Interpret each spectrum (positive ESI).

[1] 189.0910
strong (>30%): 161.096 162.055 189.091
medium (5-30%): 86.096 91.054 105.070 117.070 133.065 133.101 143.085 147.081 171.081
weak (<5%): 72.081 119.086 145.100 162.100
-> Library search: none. No formula scored well. Precursor loses CO to 161.096, CH2O2 to 143.085. Small ions: 143.085 C11H11+, 133.101 C10H13+, 117.070 C9H9+, 105.070 C8H9+, 91.054 C7H7+, 86.096 C5H12N+. Possible markers: 91.054 (benzyl or tropylium), 86.096 (leucine or isoleucine immonium). Observed at 2.7 min.

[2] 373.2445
strong (>30%): 86.096 [C5H12N+]
medium (5-30%): 129.102 [C6H13N2O+] 131.117 [C6H15N2O+] 132.102 [C6H14NO2+] 197.128 [C10H17N2O2+] 215.139 [C10H19N2O3+] 225.123 [C11H17N2O3+] 242.150 [C11H20N3O3+] 243.134 [C11H19N2O4+]
weak (<5%): 84.081 [C5H10N+]
-> Tentatively Gln-Leu-Ile, CCC(C)C(NC(=O)C(CC(C)C)NC(=O)C(N)CCC(N)=O)C(=O)O or a related isomer (C17H32N4O5, [M+H]+). Observed at 2.7 min.

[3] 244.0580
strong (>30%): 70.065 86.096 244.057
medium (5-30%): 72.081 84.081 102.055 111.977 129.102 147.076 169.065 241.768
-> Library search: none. Ranked ion formulas (unconfirmed): C6H15NO7P+ (62% of fragment height). Small ions: 102.055 C4H8NO2+, 86.096 C5H12N+, 84.081 C5H10N+, 72.081 C4H10N+, 70.065 C4H8N+. Possible markers: 86.096 (leucine or isoleucine immonium), 70.065 (proline immonium). Observed at 2.8 min.

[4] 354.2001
strong (>30%): 241.116 [C9H18N2NaO4+] 354.199 [C15H29N3NaO5+ precursor]
medium (5-30%): 86.097 [C5H12N+] 111.100 243.214 334.719
-> Best ion formula, uncertain: C15H29N3NaO5+. Observed at 2.8 min.
Chance of each structure for C15H29N3O5 [M+Na]+: 9% CCC(C)C(N)C(=O)NC(CC(=O)O)C(=O)NCC(C)C(C)O (in silico); 7% Ile-Val-Thr, CCC(C)C(N)C(=O)NC(C(=O)NC(C(=O)O)C(C)O)C(C)C; 3% CCCC(NC(=O)C(N)CC(C)C)C(=O)NC(C(=O)O)C(C)O (in silico); 81% other

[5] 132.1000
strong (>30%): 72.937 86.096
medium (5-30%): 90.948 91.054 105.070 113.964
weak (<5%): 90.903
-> Ion C6H14NO2+, likely [M+H]+ of C6H13NO2; structure open. Some main peaks are unassigned, so the spectrum may be mixed. Observed at 2.8 min.

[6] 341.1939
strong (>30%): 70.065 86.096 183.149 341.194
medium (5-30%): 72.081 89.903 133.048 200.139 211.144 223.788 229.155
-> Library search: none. No formula scored well. Small ions: 86.096 C5H12N+, 72.081 C4H10N+, 70.065 C4H8N+. Possible markers: 86.096 (leucine or isoleucine immonium), 70.065 (proline immonium). Observed at 2.8 min.

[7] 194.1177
strong (>30%): 135.044 [C8H7O2+ (C3H9N lost)] 194.117 [C11H16NO2+ precursor]
medium (5-30%): 58.066 [C3H8N+] 71.952 133.101 [C10H13+ (CH3NO2 lost)]
weak (<5%): 107.049 [C7H7O+ (C4H9NO lost)] 130.989 149.060 [C9H9O2+ (C2H7N lost)]
-> Ion C11H16NO2+, likely [M]+ of C11H16NO2; structure open. Observed at 2.8 min.
Chance of each structure for C11H16NO2 [M]+: 48% (4-carboxyphenyl)methyl-trimethylazanium, C[N+](C)(C)Cc1ccc(C(=O)O)cc1; 3% (3-carboxyphenyl)methyl-trimethylazanium, C[N+](C)(C)Cc1cccc(C(=O)O)c1; 49% other

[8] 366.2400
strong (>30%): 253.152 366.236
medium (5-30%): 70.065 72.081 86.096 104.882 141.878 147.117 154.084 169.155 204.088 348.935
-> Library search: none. No formula scored well. Small ions: 147.117 C11H15+, 86.096 C5H12N+, 72.081 C4H10N+, 70.065 C4H8N+. Possible markers: 86.096 (leucine or isoleucine immonium), 70.065 (proline immonium). Observed at 2.8 min.

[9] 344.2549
strong (>30%): 72.081 [C4H10N+] 86.096 [C5H12N+] 185.165 [C10H21N2O+]
medium (5-30%): 70.066 [C4H8N+] 213.160 [C11H21N2O2+]
-> Tentatively Val-Leu-Ile, CCC(C)C(NC(=O)C(CC(C)C)NC(=O)C(N)C(C)C)C(=O)O or a related isomer (C17H33N3O4, [M+H]+). Likely class: Polypeptides. Observed at 2.8 min.
Chance of each structure for C17H33N3O4 [M+H]+: 6% Val-Ile-Ile, CCC(C)C(NC(=O)C(NC(=O)C(N)C(C)C)C(C)CC)C(=O)O; 4% Val-Ile-Leu, CCC(C)C(NC(=O)C(N)C(C)C)C(=O)NC(CC(C)C)C(=O)O; 3% Val-Leu-Ile, CCC(C)C(NC(=O)C(CC(C)C)NC(=O)C(N)C(C)C)C(=O)O; 87% other

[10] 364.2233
strong (>30%): 72.081 [C4H10N+] 171.149 [C9H19N2O+] 364.221 [C19H30N3O4+ precursor]
medium (5-30%): 70.065 [C4H8N+] 86.097 [C5H12N+] 120.080 [C8H10N+] 122.027 199.144 [C10H19N2O2+] 202.017 265.028
weak (<5%): 78.882 98.884 134.113 144.023 195.078 225.111 [C12H17O4+]
-> [M+H]+ of C19H29N3O4; probably Val-Val-Phe, CC(C)C(N)C(=O)NC(C(=O)NC(Cc1ccccc1)C(=O)O)C(C)C or a near isomer. Likely class: Polypeptides. Observed at 2.8 min.
Chance of each structure for C19H29N3O4 [M+H]+: 74% Val-Val-Phe, CC(C)C(N)C(=O)NC(C(=O)NC(Cc1ccccc1)C(=O)O)C(C)C; 26% other

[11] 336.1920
strong (>30%): 86.097 [C5H12N+] 336.189 [C17H26N3O4+ precursor]
medium (5-30%): 53.011 70.065 [C4H8N+] 72.081 [C4H10N+] 112.087 [C5H10N3+] 120.081 [C8H10N+] 166.086 [C9H12NO2+] 171.113 [C8H15N2O2+] 318.317 322.032
-> Tentatively Ile-Gly-Phe, CCC(C)C(N)C(=O)NCC(=O)NC(Cc1ccccc1)C(=O)O or a related isomer (C17H25N3O4, [M+H]+). Likely class: Polypeptides. Observed at 2.9 min.
Chance of each structure for C17H25N3O4 [M+H]+: 57% Ile-Gly-Phe, CCC(C)C(N)C(=O)NCC(=O)NC(Cc1ccccc1)C(=O)O; 15% Leu-Gly-Phe, CC(C)CC(N)C(=O)NCC(=O)NC(Cc1ccccc1)C(=O)O; 28% other

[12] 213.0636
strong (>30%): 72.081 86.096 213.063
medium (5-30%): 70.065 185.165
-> Best ion formula, uncertain: C10H10N2NaO2+. Another ion of the same compound would help confirm this. Some main peaks are unassigned, so the spectrum may be mixed. Observed at 2.9 min.

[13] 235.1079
strong (>30%): 191.081 [C10H11N2O2+ (C2H4O lost)] 217.097 [C12H13N2O2+ (H2O lost)] 235.108 [C12H15N2O3+ precursor]
medium (5-30%): 147.091 [C9H11N2+ (C3H4O3 lost)] 189.102 [C11H13N2O+ (CH2O2 lost)] 218.100
weak (<5%): 181.190
-> [M+H]+ of C12H14N2O3; best candidate, uncertain: 4-(2-hydroxyethyl)-6,7-dimethyl-1H-quinoxaline-2,3-dione, Cc1cc2[nH]c(=O)c(=O)n(CCO)c2cc1C. Observed at 2.9 min.
Chance of each structure for C12H14N2O3 [M+H]+: 55% 4-(2-hydroxyethyl)-6,7-dimethyl-1H-quinoxaline-2,3-dione, Cc1cc2[nH]c(=O)c(=O)n(CCO)c2cc1C; 45% other

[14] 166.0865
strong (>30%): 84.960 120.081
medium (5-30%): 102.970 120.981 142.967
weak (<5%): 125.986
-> The ion is C9H12NO2+. Some main peaks are unassigned, so the spectrum may be mixed. Observed at 2.9 min.

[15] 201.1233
strong (>30%): 86.096 [C5H12N+] 173.129 [C8H17N2O2+ (CO lost)] 197.012
medium (5-30%): 60.045 [C2H6NO+] 87.055 [C3H7N2O+] 128.107 [C7H14NO+ (C2H3NO2 lost)]
weak (<5%): 72.081 [C4H10N+] 201.123 [C9H17N2O3+ precursor]
-> Ion C9H17N2O3+, likely [M+H]+ of C9H16N2O3; structure open. Likely class: Carboxylic acids and derivatives. Observed at 2.9 min.
Chance of each structure for C9H16N2O3 [M+H]+: 21% Cyclo-(Ile-Ser), CCC(C)C1NC(=O)C(CO)NC1=O; 19% CC(C)CC1N=C(O)C(CO)N=C1O; 60% other

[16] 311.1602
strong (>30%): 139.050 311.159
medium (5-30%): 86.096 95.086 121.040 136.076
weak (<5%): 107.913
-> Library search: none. Ranked ion formulas (unconfirmed): C15H23N2O5+ (91% of fragment height). Top candidate: [M+H]+ of C15H22N2O5. If C15H23N2O5+: fragment formulas: 139.050 C6H7N2O2+, 136.076 C8H10NO+, 121.040 C6H5N2O+, 95.086 C7H11+, 86.096 C5H12N+. Observed at 2.9 min.

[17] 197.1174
strong (>30%): 91.054 [C7H7+] 113.964 179.107 [C11H15O2+ (H2O lost)] 197.118 [C11H17O3+ precursor]
medium (5-30%): 69.034 [C4H5O+] 72.937 83.049 [C5H7O+] 106.066 107.086 [C8H11+ (C3H6O3 lost)] 113.060 [C6H9O2+ (C5H8O lost)] 115.963 131.975 133.101 [C10H13+ (CH2O2 + H2O lost)] 135.117 [C10H15+ (CH2O3 lost)] 137.096 [C9H13O+ (C2H4O2 lost)] 161.096 [C11H13O+ (2 H2O lost)] 179.002
weak (<5%): 70.065
-> [M+H]+ of C11H16O3; best candidate, uncertain: Loliolide, CC1(C)CC(O)CC2(C)OC(=O)C=C12. Observed at 3.0 min.
Chance of each structure for C11H16O3 [M+H]+: 57% Loliolide, CC1(C)CC(O)CC2(C)OC(=O)C=C12; 6% 9-ethyl-8-hydroxy-4-oxatricyclo[5.2.1.02,6]decan-3-one, CCC1C(O)C2CC1C1C(=O)OCC21; 5% 8-ethyl-8-hydroxy-4-oxatricyclo[5.2.1.02,6]decan-3-one, CCC1(O)CC2CC1C1COC(=O)C21; 5% 8-ethyl-9-hydroxy-4-oxatricyclo[5.2.1.02,6]decan-3-one, CCC1C(O)C2CC1C1COC(=O)C21; 27% other

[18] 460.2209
strong (>30%): 460.220 [C25H31N3NaO4+ precursor]
medium (5-30%): 72.081 [C4H10N+] 86.096 [C5H12N+]
weak (<5%): 64.971 70.065 [C4H8N+] 84.081 [C5H10N+] 182.813 229.118 [C10H17N2O4+] 317.768 429.813
-> Tentatively Dicoumaroyl Spermidine, O=C(C=Cc1ccc(O)cc1)NCCCCNCCCNC(=O)C=Cc1ccc(O)cc1 or a related isomer (C25H31N3O4, [M+Na]+). Another ion of the same compound would help confirm this. Observed at 3.0 min.

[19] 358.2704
strong (>30%): 86.096 [C5H12N+] 199.180 [C11H23N2O+]
medium (5-30%): 227.175 [C12H23N2O2+]
-> Ion C18H36N3O4+, likely [M+H]+ of C18H35N3O4; structure open. Observed at 3.1 min.
Chance of each structure for C18H35N3O4 [M+H]+: 15% Leu-leu-leu, CC(C)CC(N)C(=O)NC(CC(C)C)C(=O)NC(CC(C)C)C(=O)O; 4% Ile-Ile-Ile, CCC(C)C(N)C(=O)NC(C(=O)NC(C(=O)O)C(C)CC)C(C)CC; 81% other

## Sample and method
Species: Rattus norvegicus
Mass spectrometer: Q Exactive
Study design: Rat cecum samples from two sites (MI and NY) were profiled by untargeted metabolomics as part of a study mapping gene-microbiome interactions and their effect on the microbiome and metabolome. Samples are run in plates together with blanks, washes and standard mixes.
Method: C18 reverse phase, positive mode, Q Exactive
Setting: site NY
Material: cecum
Extract: 50% MeOH
Project: CMI - SEED - Cecum Metabolomics
MassIVE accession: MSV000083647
